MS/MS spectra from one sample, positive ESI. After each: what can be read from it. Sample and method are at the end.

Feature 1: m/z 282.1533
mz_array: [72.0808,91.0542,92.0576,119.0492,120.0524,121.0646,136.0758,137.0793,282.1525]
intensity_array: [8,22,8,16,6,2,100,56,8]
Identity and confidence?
Tyrosyl-Valine, CC(C)C(NC(=O)C(N)Cc1ccc(O)cc1)C(=O)O or a close isomer (C14H20N2O4, [M+H]+). Class: Carboxylic acids and derivatives. The selected precursor is its M+1 isotope peak. Confidence 0.93. Elutes at 128 s.

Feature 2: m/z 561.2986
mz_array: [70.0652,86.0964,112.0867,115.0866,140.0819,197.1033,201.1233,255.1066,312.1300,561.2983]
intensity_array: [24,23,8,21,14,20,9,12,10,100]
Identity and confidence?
By mass alone: 140.0819 C6H10N3O+, 115.0866 C5H11N2O+, 112.0867 C5H10N3+, 86.0964 C5H12N+, 70.0652 C4H8N+. Commonly read as 86.0964 (leucine or isoleucine immonium), 70.0652 (proline immonium), though other structures fit. Elutes at 93 s.

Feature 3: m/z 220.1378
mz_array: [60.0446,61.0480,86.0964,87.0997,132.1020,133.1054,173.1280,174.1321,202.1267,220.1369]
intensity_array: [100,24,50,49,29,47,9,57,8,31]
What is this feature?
Tentatively Serylleucine, CC(C)CC(NC(=O)C(N)CO)C(=O)O or a related isomer (C9H18N2O4, [M+H]+). Class: Carboxylic acids and derivatives. The selected precursor is its M+1 isotope peak. Confidence 0.61. Elutes at 88 s.

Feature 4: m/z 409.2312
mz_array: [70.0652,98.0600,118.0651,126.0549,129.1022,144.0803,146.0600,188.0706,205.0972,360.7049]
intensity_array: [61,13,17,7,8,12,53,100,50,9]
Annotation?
By mass alone: 144.0803 C10H10N+, 129.1022 C6H13N2O+, 126.0549 C6H8NO2+, 118.0651 C8H8N+, 98.0600 C5H8NO+, 70.0652 C4H8N+. Commonly read as 70.0652 (proline immonium), though other structures fit. Elutes at 160 s.

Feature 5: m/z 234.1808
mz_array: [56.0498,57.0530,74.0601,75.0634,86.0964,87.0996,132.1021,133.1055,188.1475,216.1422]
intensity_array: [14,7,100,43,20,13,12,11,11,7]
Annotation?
By mass alone: 132.1021 C6H14NO2+, 86.0964 C5H12N+, 74.0601 C3H8NO+, 56.0498 C3H6N+. Commonly read as 86.0964 (leucine or isoleucine immonium), though other structures fit. Elutes at 144 s.

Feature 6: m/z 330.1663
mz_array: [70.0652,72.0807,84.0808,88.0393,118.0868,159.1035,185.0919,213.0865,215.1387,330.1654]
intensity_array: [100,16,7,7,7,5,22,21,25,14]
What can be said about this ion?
Tentatively Asp-Pro-Val, CC(C)C(NC(=O)C1CCCN1C(=O)C(N)CC(=O)O)C(=O)O or a related isomer (C14H23N3O6, [M+H]+). Class: Carboxylic acids and derivatives. Confidence 0.67. Elutes at 103 s.
Peak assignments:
330.1654: C14H24N3O6+ precursor
215.1387: C10H19N2O3+ loss of C4H5NO3
213.0865: C9H13N2O4+ loss of C5H11NO2
185.0919: C8H13N2O3+ loss of C6H11NO3
118.0868: C5H12NO2+
88.0393: C3H6NO2+
84.0808: C5H10N+
72.0807: C4H10N+
70.0652: C4H8N+
Chance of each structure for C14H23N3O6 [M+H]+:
Asp-Pro-Val, CC(C)C(NC(=O)C1CCCN1C(=O)C(N)CC(=O)O)C(=O)O: 67%
something else: 33%

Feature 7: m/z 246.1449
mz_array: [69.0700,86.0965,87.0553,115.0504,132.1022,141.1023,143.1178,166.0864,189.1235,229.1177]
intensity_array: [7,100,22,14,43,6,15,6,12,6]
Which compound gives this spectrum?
Tentatively Gly-Gly-Leu, CC(C)CC(NC(=O)CNC(=O)CN)C(=O)O or a related isomer (C10H19N3O4, [M+H]+). Confidence 0.60. Elutes at 153 s.
Peak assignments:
229.1177: C10H17N2O4+ loss of NH3
189.1235: C8H17N2O3+ loss of C2H3NO
166.0864: C9H12NO2+ loss of CH8N2O2
143.1178: C7H15N2O+ loss of C3H5NO3
141.1023: C7H13N2O+ loss of C3H7NO3
132.1022: C6H14NO2+ loss of C4H6N2O2
115.0504: C4H7N2O2+ loss of C6H13NO2
87.0553: C3H7N2O+ loss of C7H13NO3
86.0965: C5H12N+ loss of C5H8N2O4
69.0700: C5H9+ loss of C5H11N3O4
Chance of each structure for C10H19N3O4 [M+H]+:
Gly-Gly-Leu, CC(C)CC(NC(=O)CNC(=O)CN)C(=O)O: 60%
Gly-Gly-Ile, CCC(C)C(NC(=O)CNC(=O)CN)C(=O)O: 4%
something else: 36%

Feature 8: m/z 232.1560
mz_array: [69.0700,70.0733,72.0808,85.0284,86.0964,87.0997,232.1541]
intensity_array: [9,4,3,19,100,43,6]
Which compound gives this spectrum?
By mass alone: 86.0964 C5H12N+, 85.0284 C4H5O2+, 69.0700 C5H9+. Commonly read as 86.0964 (leucine or isoleucine immonium), though other structures fit. Elutes at 161 s.

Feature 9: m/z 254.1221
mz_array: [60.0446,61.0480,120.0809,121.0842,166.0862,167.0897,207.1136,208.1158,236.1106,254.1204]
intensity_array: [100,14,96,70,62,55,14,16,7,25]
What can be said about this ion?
Likely Ser-phe, NC(CO)C(=O)NC(Cc1ccccc1)C(=O)O or a close isomer (C12H16N2O4, [M+H]+). The selected precursor is its M+1 isotope peak. Confidence 0.75. Elutes at 157 s.

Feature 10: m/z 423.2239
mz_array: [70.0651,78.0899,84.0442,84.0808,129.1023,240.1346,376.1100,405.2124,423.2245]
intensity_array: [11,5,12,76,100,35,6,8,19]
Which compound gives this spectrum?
Likely Glu-Lys-Phe, NCCCCC(NC(=O)C(N)CCC(=O)O)C(=O)NC(Cc1ccccc1)C(=O)O or a close isomer (C20H30N4O6, [M+H]+). Confidence 0.74. Elutes at 130 s.
Peak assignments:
423.2245: C20H31N4O6+ precursor
405.2124: C20H29N4O5+ loss of H2O
240.1346: C11H18N3O3+ loss of C9H13NO3
129.1023: C6H13N2O+
84.0808: C5H10N+
84.0442: C4H6NO+
70.0651: C4H8N+
Chance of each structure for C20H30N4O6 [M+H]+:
Glu-Lys-Phe, NCCCCC(NC(=O)C(N)CCC(=O)O)C(=O)NC(Cc1ccccc1)C(=O)O: 74%
something else: 26%

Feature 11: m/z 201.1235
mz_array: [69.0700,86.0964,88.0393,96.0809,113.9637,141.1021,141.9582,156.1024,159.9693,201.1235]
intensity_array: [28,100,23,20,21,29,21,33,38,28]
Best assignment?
Tentative composition C9H17N2O3+. Confidence 0.78. Elutes at 124 s.
Peak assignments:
201.1235: C9H17N2O3+ precursor
156.1024: C8H14NO2+ loss of CH3NO
141.1021: C7H13N2O+ loss of C2H4O2
96.0809: C6H10N+ loss of C3H7NO3
88.0393: C3H6NO2+ loss of C6H11NO
86.0964: C5H12N+ loss of C4H5NO3
69.0700: C5H9+ loss of C4H8N2O3

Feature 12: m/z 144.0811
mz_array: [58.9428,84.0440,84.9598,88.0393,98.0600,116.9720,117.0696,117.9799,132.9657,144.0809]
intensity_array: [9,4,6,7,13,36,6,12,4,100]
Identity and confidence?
Tentative composition C10H10N+. Possibly formed in the source. Elutes at 162 s.

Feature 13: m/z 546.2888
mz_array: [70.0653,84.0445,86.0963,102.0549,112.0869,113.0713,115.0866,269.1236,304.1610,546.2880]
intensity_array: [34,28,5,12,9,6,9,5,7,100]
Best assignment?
By mass alone: 115.0866 C5H11N2O+, 113.0713 C5H9N2O+, 112.0869 C5H10N3+, 102.0549 C4H8NO2+, 86.0963 C5H12N+, 84.0445 C4H6NO+, 70.0653 C4H8N+. Commonly read as 86.0963 (leucine or isoleucine immonium), 84.0445 (glutamate or glutamine fragment), 70.0653 (proline immonium), though other structures fit. Elutes at 131 s.

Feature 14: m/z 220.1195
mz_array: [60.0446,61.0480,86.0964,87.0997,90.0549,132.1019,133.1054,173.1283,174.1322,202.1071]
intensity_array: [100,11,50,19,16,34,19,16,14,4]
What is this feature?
By mass alone: 132.1019 C6H14NO2+, 90.0549 C3H8NO2+, 86.0964 C5H12N+, 60.0446 C2H6NO+. Commonly read as 86.0964 (leucine or isoleucine immonium), though other structures fit. Elutes at 121 s.

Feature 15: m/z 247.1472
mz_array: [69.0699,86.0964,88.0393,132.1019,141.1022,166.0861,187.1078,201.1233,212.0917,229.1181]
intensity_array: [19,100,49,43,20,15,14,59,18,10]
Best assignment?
Tentative composition C10H20N3O4+. The selected precursor is its M+1 isotope peak. Confidence 0.58. Elutes at 124 s.

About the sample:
Organism: Homo sapiens
MS platform: Q Exactive
Clinical group: cystic fibrosis
Treatment: before Trikafta
Data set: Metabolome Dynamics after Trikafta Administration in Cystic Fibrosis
Tags: Cystic fibrosis, TRIKAFTA
